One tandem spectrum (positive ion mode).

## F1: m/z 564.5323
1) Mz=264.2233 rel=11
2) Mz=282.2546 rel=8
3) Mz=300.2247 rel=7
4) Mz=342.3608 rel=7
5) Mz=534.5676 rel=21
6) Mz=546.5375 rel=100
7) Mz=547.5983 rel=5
Tentative composition C36H70NO3+. A better scan would help confirm this. Much of the strong signal is not assigned to this ion. Observed at 2833 s.

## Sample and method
Species: Mus musculus
Mass spectrometer: LTQ Orbitrap Velos
Extract: MPLEx chloroform/methanol, lipid phase
Treatment: mock (PBS)
Strain: C57BL/6J
Time: 1 days
Method: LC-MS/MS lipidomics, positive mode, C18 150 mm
Material: brain cortex
Data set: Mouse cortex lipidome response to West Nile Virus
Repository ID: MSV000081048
